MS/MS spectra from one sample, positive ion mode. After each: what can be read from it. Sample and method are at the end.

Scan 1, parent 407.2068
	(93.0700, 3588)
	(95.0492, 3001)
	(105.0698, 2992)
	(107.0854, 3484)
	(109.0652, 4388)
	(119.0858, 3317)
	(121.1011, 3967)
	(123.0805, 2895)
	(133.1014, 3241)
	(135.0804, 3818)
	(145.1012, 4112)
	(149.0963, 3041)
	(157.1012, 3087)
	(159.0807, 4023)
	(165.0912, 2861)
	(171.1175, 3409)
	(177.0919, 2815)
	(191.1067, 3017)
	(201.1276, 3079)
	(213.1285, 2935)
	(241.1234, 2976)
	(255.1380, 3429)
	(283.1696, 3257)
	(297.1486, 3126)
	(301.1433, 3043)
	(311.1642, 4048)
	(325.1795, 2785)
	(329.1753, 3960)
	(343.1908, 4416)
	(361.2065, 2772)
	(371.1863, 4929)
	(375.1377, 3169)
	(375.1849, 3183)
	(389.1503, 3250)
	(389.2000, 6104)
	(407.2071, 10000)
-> Ion C22H31O7+, likely [M+H]+ of C22H30O7; structure open. Retention time: 7.8 min.
Possible structures for C22H30O7 [M+H]+ (probability): 0.08 COC1=C(C)C2(O)CC(=O)OC3CC4C(C)CC(O)C(=O)C4(C)C(C)(C1=O)C32C; 0.05 COC1=CC(C)C2CC3OC(O)C(O)C4C(C)=C(OC)C(=O)C(C2(C)C1=O)C34C; 0.04 Picrasin E, COC1=CC(C)C2CC3OC(=O)CC4(O)C(C)C5OCOC5C(C2(C)C1=O)C34C; 0.83 not listed
Fragment ions: 407.2071 = C22H31O7+ (precursor); 371.1863 = C22H27O5+ (loss of 2 H2O); 343.1908 = C21H27O4+ (loss of CH2O2 + H2O); 329.1753 = C20H25O4+ (loss of C2H6O3); 325.1795 = C21H25O3+ (loss of CH6O4); 311.1642 = C20H23O3+ (loss of C2H8O4); 301.1433 = C18H21O4+; 297.1486 = C19H21O3+; 283.1696 = C19H23O2+; 255.1380 = C17H19O2+; 241.1234 = C16H17O2+; 213.1285 = C15H17O+; 201.1276 = C14H17O+; 191.1067 = C12H15O2+; 177.0919 = C11H13O2+; 171.1175 = C13H15+; 165.0912 = C10H13O2+; 159.0807 = C11H11O+; 157.1012 = C12H13+; 149.0963 = C10H13O+; 145.1012 = C11H13+; 135.0804 = C9H11O+; 133.1014 = C10H13+; 123.0805 = C8H11O+; 121.1011 = C9H13+; 119.0858 = C9H11+; 109.0652 = C7H9O+; 107.0854 = C8H11+; 105.0698 = C8H9+; 95.0492 = C6H7O+; 93.0700 = C7H9+

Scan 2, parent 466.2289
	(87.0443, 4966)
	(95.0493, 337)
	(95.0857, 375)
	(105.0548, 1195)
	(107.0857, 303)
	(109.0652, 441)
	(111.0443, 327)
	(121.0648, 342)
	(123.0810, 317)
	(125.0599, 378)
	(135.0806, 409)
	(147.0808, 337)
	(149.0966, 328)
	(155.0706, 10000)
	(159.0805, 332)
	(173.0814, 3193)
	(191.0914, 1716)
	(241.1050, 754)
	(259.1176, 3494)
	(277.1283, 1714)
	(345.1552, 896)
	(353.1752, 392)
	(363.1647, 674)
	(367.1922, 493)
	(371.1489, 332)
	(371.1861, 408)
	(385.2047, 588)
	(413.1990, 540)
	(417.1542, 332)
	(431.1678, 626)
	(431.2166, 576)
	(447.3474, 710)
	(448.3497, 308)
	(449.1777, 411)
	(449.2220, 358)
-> [M+NH4]+ of C20H32O11, probably CC(O)CC(=O)OC(C)CC(=O)OC(C)CC(=O)OC(C)CC(=O)OC(C)CC(=O)O. Retention time: 7.3 min.
Possible structures for C20H32O11 [M+NH4]+ (probability): 0.71 CC(O)CC(=O)OC(C)CC(=O)OC(C)CC(=O)OC(C)CC(=O)OC(C)CC(=O)O; 0.29 not listed
Fragment ions: 363.1647 = C16H27O9+; 345.1552 = C16H25O8+; 277.1283 = C12H21O7+; 259.1176 = C12H19O6+; 191.0914 = C8H15O5+; 173.0814 = C8H13O4+; 155.0706 = C8H11O3+; 135.0806 = C9H11O+; 109.0652 = C7H9O+; 105.0548 = C4H9O3+; 87.0443 = C4H7O2+

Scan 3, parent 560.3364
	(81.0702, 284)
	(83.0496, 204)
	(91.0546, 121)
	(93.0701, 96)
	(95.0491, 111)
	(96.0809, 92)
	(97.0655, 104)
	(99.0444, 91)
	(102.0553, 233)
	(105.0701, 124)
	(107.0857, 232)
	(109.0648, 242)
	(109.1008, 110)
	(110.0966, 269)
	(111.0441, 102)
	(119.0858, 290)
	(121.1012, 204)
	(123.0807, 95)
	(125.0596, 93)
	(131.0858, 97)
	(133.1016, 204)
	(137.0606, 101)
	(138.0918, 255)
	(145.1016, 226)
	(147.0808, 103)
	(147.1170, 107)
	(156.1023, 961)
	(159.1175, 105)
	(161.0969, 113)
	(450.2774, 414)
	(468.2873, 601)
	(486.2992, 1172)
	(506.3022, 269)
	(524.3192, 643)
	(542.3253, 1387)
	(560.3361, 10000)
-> Candidate ion formulas, none certain: C28H51NO8P+ 0.42. Neutral losses: H2O to 542.3253. By mass alone: 159.1175 C12H15+, 156.1023 C8H14NO2+, 147.1170 C11H15+, 145.1016 C11H13+, 138.0918 C8H12NO+, 133.1016 C10H13+, 131.0858 C10H11+, 125.0596 C7H9O2+, 123.0807 C8H11O+, 121.1012 C9H13+, 119.0858 C9H11+, 111.0441 C6H7O2+, 110.0966 C7H12N+, 109.0648 C7H9O+, 107.0857 C8H11+, 105.0701 C8H9+, 102.0553 C4H8NO2+, 99.0444 C5H7O2+, 96.0809 C6H10N+, 95.0491 C6H7O+, 93.0701 C7H9+, 91.0546 C7H7+, 83.0496 C5H7O+, 81.0702 C6H9+. Retention time: 7.8 min.

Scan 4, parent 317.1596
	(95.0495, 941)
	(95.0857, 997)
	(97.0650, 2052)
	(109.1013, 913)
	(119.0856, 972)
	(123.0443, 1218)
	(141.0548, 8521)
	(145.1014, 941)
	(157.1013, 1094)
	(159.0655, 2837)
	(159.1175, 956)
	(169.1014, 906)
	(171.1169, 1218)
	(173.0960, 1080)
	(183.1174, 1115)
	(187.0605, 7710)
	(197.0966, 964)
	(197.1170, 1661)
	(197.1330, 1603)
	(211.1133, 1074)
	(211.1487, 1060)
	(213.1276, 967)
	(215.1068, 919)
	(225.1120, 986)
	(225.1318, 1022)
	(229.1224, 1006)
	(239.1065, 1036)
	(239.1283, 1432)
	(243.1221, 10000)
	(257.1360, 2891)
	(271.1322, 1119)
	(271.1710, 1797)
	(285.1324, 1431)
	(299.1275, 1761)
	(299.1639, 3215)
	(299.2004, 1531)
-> Tentative composition C15H25O7+. Retention time: 7.8 min.
Fragment ions: 243.1221 = C12H19O5+ (loss of C3H6O2); 239.1283 = C13H19O4+ (loss of C2H6O3); 225.1120 = C12H17O4+ (loss of C3H8O3); 215.1068 = C14H15O2+; 197.1170 = C11H17O3+; 197.0966 = C14H13O+; 187.0605 = C8H11O5+; 183.1174 = C14H15+; 173.0960 = C12H13O+; 171.1169 = C13H15+; 169.1014 = C13H13+; 159.1175 = C12H15+; 159.0655 = C7H11O4+; 157.1013 = C12H13+; 145.1014 = C11H13+; 141.0548 = C7H9O3+; 123.0443 = C7H7O2+; 119.0856 = C9H11+; 109.1013 = C8H13+; 97.0650 = C6H9O+; 95.0857 = C7H11+; 95.0495 = C6H7O+

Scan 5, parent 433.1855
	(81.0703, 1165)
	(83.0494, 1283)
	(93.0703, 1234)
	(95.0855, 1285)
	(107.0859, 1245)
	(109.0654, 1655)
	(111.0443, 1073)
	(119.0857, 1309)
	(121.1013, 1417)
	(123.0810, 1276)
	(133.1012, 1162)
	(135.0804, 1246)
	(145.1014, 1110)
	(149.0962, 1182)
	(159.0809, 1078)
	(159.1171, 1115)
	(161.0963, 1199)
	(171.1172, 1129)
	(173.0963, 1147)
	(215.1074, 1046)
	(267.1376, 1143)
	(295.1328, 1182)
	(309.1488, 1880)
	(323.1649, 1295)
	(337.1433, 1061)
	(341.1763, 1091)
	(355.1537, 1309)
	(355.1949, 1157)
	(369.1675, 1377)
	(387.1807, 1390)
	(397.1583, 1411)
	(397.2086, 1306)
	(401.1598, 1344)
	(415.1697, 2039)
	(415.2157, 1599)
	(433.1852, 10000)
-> Composition C23H29O8+; not identified further. This scan alone may not settle the call. Retention time: 7.2 min.
Fragment ions: 433.1852 = C23H29O8+ (precursor); 401.1598 = C22H25O7+ (loss of CH4O); 387.1807 = C22H27O6+ (loss of CH2O2); 355.1537 = C21H23O5+ (loss of C2H6O3); 341.1763 = C21H25O4+ (loss of C2H4O4); 337.1433 = C21H21O4+ (loss of C2H8O4); 323.1649 = C21H23O3+; 309.1488 = C20H21O3+; 295.1328 = C19H19O3+; 267.1376 = C18H19O2+; 215.1074 = C14H15O2+; 173.0963 = C12H13O+; 171.1172 = C13H15+; 161.0963 = C11H13O+; 159.1171 = C12H15+; 159.0809 = C11H11O+; 149.0962 = C10H13O+; 145.1014 = C11H13+; 135.0804 = C9H11O+; 133.1012 = C10H13+; 123.0810 = C8H11O+; 121.1013 = C9H13+; 119.0857 = C9H11+; 111.0443 = C6H7O2+; 109.0654 = C7H9O+; 107.0859 = C8H11+; 95.0855 = C7H11+; 93.0703 = C7H9+; 83.0494 = C5H7O+; 81.0703 = C6H9+

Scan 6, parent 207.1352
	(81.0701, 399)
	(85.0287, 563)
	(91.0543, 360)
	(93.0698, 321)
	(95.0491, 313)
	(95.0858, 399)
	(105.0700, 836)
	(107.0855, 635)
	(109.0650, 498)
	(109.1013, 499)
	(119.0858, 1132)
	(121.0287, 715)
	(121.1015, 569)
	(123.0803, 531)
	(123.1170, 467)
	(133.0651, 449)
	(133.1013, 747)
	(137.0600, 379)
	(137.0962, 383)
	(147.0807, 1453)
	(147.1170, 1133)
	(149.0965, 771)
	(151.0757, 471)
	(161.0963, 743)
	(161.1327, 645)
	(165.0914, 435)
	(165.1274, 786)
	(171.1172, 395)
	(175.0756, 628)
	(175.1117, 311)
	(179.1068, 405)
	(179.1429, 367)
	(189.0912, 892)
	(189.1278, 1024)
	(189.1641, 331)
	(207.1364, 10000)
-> Tentative composition C11H20NaO2+. This ion alone may not settle the call. Retention time: 7.6 min.

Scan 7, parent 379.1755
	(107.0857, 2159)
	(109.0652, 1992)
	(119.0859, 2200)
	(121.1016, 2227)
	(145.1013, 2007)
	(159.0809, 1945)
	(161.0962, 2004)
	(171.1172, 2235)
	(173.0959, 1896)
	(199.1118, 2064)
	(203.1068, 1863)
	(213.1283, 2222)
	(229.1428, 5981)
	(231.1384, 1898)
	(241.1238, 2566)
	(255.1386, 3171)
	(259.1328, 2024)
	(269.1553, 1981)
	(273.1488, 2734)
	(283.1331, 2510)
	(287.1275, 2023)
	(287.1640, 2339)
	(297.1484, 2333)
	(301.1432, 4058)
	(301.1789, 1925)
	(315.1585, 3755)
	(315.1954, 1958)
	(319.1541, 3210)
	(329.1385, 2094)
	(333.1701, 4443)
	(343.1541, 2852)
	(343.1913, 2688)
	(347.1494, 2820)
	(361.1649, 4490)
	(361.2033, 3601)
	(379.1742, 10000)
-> Ion C20H27O7+, likely [M+H]+ of C20H26O7; structure open. Retention time: 7.7 min.
Fragment ions: 379.1742 = C20H27O7+ (precursor); 361.1649 = C20H25O6+ (loss of H2O); 347.1494 = C19H23O6+ (loss of CH4O); 343.1541 = C20H23O5+ (loss of 2 H2O); 333.1701 = C19H25O5+ (loss of CH2O2); 329.1385 = C19H21O5+ (loss of CH6O2); 319.1541 = C18H23O5+ (loss of C2H4O2); 301.1432 = C18H21O4+ (loss of C2H6O3); 297.1484 = C19H21O3+ (loss of CH6O4); 287.1640 = C18H23O3+ (loss of C2H4O4); 287.1275 = C17H19O4+ (loss of C3H8O3); 283.1331 = C18H19O3+ (loss of C2H8O4); 273.1488 = C17H21O3+; 259.1328 = C16H19O3+; 255.1386 = C17H19O2+; 231.1384 = C15H19O2+; 213.1283 = C15H17O+; 203.1068 = C13H15O2+; 199.1118 = C14H15O+; 173.0959 = C12H13O+; 171.1172 = C13H15+; 161.0962 = C11H13O+; 159.0809 = C11H11O+; 145.1013 = C11H13+; 121.1016 = C9H13+; 119.0859 = C9H11+; 109.0652 = C7H9O+; 107.0857 = C8H11+

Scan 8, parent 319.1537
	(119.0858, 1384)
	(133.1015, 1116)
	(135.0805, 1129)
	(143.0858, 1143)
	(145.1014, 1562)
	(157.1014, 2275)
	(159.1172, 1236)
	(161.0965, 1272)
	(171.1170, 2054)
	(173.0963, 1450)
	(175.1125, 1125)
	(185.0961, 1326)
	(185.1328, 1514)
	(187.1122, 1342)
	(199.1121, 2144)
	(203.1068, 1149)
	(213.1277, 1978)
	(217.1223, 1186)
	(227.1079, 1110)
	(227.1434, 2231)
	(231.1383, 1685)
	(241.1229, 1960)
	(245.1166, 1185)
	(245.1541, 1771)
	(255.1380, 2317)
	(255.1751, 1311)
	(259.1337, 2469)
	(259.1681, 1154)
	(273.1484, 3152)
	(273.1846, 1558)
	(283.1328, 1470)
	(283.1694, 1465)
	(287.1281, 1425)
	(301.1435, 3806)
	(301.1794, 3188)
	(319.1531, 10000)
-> Ion C18H23O5+, likely [M+H]+ of C18H22O5; structure open. Retention time: 7.7 min.
Fragment ions: 319.1531 = C18H23O5+ (precursor); 301.1435 = C18H21O4+ (loss of H2O); 287.1281 = C17H19O4+ (loss of CH4O); 283.1328 = C18H19O3+ (loss of 2 H2O); 273.1484 = C17H21O3+ (loss of CH2O2); 259.1337 = C16H19O3+ (loss of C2H4O2); 255.1380 = C17H19O2+ (loss of CH2O2 + H2O); 245.1541 = C16H21O2+ (loss of C2H2O3); 241.1229 = C16H17O2+ (loss of C2H6O3); 231.1383 = C15H19O2+ (loss of C3H4O3); 227.1434 = C16H19O+ (loss of C2H4O4); 227.1079 = C15H15O2+ (loss of C3H8O3); 217.1223 = C14H17O2+; 213.1277 = C15H17O+; 203.1068 = C13H15O2+; 199.1121 = C14H15O+; 187.1122 = C13H15O+; 185.1328 = C14H17+; 185.0961 = C13H13O+; 175.1125 = C12H15O+; 173.0963 = C12H13O+; 171.1170 = C13H15+; 161.0965 = C11H13O+; 159.1172 = C12H15+; 157.1014 = C12H13+; 145.1014 = C11H13+; 143.0858 = C11H11+; 135.0805 = C9H11O+; 133.1015 = C10H13+; 119.0858 = C9H11+

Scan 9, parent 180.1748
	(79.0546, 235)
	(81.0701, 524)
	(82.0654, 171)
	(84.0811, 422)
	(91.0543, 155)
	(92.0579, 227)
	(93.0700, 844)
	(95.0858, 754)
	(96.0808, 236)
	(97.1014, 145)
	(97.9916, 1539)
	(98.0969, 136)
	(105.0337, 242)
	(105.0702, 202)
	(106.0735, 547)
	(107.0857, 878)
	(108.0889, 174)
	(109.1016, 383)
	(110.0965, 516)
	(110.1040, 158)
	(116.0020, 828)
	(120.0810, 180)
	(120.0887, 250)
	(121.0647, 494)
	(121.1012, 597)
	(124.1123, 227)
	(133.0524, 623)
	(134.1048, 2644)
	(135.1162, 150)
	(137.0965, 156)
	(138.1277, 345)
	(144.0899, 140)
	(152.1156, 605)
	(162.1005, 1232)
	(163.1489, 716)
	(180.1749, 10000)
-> Composition C12H22N+; not identified further. Possibly formed in the source. Retention time: 7.5 min.

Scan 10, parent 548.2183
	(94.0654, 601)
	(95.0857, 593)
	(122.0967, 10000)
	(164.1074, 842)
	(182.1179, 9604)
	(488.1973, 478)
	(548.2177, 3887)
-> Candidate ion formulas, none certain: C20H38NO16+ 0.60; C24H40NO9P2+ 0.18; C33H30N3O5+ 0.17. If C20H38NO16+: main product ions: 488.1973 C18H34NO14+, 182.1179 C10H16NO2+, 164.1074 C10H14NO+, 95.0857 C7H11+. Retention time: 7.8 min.

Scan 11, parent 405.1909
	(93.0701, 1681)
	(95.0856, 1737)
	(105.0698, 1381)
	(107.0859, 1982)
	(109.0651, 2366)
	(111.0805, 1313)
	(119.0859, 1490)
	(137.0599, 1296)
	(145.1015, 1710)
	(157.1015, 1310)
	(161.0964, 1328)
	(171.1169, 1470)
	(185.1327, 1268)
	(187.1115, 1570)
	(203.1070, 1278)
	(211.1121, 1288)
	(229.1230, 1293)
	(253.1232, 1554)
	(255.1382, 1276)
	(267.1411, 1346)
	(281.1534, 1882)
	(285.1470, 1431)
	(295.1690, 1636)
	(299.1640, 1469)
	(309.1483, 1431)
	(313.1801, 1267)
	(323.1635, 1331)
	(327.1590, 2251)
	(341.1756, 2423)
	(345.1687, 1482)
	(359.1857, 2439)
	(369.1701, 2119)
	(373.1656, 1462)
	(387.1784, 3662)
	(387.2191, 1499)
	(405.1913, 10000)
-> Ion C22H29O7+, likely [M+H]+ of C22H28O7; structure open. Retention time: 7.7 min.
Fragment ions: 405.1913 = C22H29O7+ (precursor); 373.1656 = C21H25O6+ (loss of CH4O); 369.1701 = C22H25O5+ (loss of 2 H2O); 359.1857 = C21H27O5+ (loss of CH2O2); 341.1756 = C21H25O4+ (loss of CH2O2 + H2O); 327.1590 = C20H23O4+ (loss of C2H6O3); 313.1801 = C20H25O3+ (loss of C2H4O4); 309.1483 = C20H21O3+ (loss of C2H8O4); 299.1640 = C19H23O3+; 295.1690 = C20H23O2+; 281.1534 = C19H21O2+; 255.1382 = C17H19O2+; 253.1232 = C17H17O2+; 229.1230 = C15H17O2+; 211.1121 = C15H15O+; 203.1070 = C13H15O2+; 187.1115 = C13H15O+; 185.1327 = C14H17+; 171.1169 = C13H15+; 161.0964 = C11H13O+; 157.1015 = C12H13+; 145.1015 = C11H13+; 137.0599 = C8H9O2+; 119.0859 = C9H11+; 111.0805 = C7H11O+; 109.0651 = C7H9O+; 107.0859 = C8H11+; 105.0698 = C8H9+; 95.0856 = C7H11+; 93.0701 = C7H9+

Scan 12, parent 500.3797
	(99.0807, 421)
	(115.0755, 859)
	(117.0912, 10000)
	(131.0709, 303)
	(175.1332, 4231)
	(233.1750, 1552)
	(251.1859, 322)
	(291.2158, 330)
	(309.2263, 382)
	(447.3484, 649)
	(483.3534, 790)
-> [M+NH4]+ of C24H50O9, probably PPG (8), CC(O)COC(C)COC(C)COC(C)COC(C)COC(C)COC(C)COC(C)CO. Class: Organooxygen compounds. Retention time: 7.7 min.
Possible structures for C24H50O9 [M+NH4]+ (probability): 0.77 PPG (8), CC(O)COC(C)COC(C)COC(C)COC(C)COC(C)COC(C)COC(C)CO; 0.05 OCCCOCCCOCCCOCCCOCCCOCCCOCCCOCCCO; 0.04 CC(O)COC(C)COC(C)COC(C)COCC(C)OCC(C)OCC(C)OCC(C)O; 0.14 not listed
Fragment ions: 483.3534 = C24H51O9+ (loss of NH3); 233.1750 = C12H25O4+; 175.1332 = C9H19O3+; 117.0912 = C6H13O2+; 115.0755 = C6H11O2+; 99.0807 = C6H11O+

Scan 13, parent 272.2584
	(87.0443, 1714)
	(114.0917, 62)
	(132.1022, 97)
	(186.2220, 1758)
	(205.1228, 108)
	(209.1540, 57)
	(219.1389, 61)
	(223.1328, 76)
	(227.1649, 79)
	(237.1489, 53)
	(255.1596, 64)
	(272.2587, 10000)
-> [M]+ of C16H34NO2; probably 3-carboxypropyl-decyl-dimethylazanium, CCCCCCCCCC[N+](C)(C)CCCC(=O)O or a near isomer. Class: Fatty Acyls. Retention time: 7.8 min.
Possible structures for C16H34NO2 [M]+ (probability): 0.76 3-carboxypropyl-decyl-dimethylazanium, CCCCCCCCCC[N+](C)(C)CCCC(=O)O; 0.24 not listed
Fragment ions: 272.2587 = C16H34NO2+ (precursor); 186.2220 = C12H28N+ (loss of C4H6O2); 132.1022 = C6H14NO2+; 87.0443 = C4H7O2+

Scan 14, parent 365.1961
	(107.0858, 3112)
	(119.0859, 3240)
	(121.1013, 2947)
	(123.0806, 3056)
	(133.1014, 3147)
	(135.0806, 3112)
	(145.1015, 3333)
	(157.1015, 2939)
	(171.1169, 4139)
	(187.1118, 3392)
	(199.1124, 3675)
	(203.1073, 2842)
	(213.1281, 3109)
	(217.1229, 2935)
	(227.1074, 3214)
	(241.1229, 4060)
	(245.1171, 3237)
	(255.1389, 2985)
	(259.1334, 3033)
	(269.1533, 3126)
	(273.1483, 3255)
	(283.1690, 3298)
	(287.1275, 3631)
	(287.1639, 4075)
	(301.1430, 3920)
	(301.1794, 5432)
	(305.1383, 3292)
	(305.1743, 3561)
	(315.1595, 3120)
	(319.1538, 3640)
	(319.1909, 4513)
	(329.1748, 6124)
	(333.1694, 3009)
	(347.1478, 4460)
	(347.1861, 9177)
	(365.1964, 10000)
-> Ion C20H29O6+, likely [M+H]+ of C20H28O6; structure open. This scan alone may not settle the call. Retention time: 7.6 min.
Fragment ions: 365.1964 = C20H29O6+ (precursor); 347.1861 = C20H27O5+ (loss of H2O); 333.1694 = C19H25O5+ (loss of CH4O); 329.1748 = C20H25O4+ (loss of 2 H2O); 319.1909 = C19H27O4+ (loss of CH2O2); 319.1538 = C18H23O5+ (loss of C2H6O); 315.1595 = C19H23O4+ (loss of CH6O2); 305.1743 = C18H25O4+ (loss of C2H4O2); 305.1383 = C17H21O5+ (loss of C3H8O); 301.1794 = C19H25O3+ (loss of CH2O2 + H2O); 301.1430 = C18H21O4+ (loss of C2H8O2); 287.1639 = C18H23O3+ (loss of C2H6O3); 287.1275 = C17H19O4+ (loss of C3H10O2); 283.1690 = C19H23O2+ (loss of CH6O4); 273.1483 = C17H21O3+ (loss of C3H8O3); 269.1533 = C18H21O2+ (loss of C2H8O4); 259.1334 = C16H19O3+; 255.1389 = C17H19O2+; 245.1171 = C15H17O3+; 217.1229 = C14H17O2+; 213.1281 = C15H17O+; 203.1073 = C13H15O2+; 199.1124 = C14H15O+; 187.1118 = C13H15O+; 171.1169 = C13H15+; 157.1015 = C12H13+; 145.1015 = C11H13+; 135.0806 = C9H11O+; 133.1014 = C10H13+; 123.0806 = C8H11O+; 121.1013 = C9H13+; 119.0859 = C9H11+; 107.0858 = C8H11+

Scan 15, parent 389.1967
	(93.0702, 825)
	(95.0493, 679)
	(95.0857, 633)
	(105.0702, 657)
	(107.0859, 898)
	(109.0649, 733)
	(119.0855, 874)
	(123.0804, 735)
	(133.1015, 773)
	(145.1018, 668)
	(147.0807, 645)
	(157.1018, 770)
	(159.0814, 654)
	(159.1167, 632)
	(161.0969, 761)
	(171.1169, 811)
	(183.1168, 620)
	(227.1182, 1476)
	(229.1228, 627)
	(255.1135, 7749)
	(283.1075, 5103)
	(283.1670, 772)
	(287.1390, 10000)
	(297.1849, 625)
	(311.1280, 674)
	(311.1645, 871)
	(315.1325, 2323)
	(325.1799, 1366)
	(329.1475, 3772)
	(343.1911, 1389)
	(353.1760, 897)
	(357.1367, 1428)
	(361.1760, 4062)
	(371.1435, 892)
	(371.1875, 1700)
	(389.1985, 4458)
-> Ion C22H29O6+, likely [M+H]+ of C22H28O6; structure open. Some main peaks are unassigned, so the spectrum may be mixed. Retention time: 7.8 min.

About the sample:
Source given for the study: environmental samples
MS platform: Q-Exactive
Preparation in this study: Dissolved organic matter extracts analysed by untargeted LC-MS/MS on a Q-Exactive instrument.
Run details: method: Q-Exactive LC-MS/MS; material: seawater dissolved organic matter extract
Project: DOM Scripps Pier - 02162016
Keywords: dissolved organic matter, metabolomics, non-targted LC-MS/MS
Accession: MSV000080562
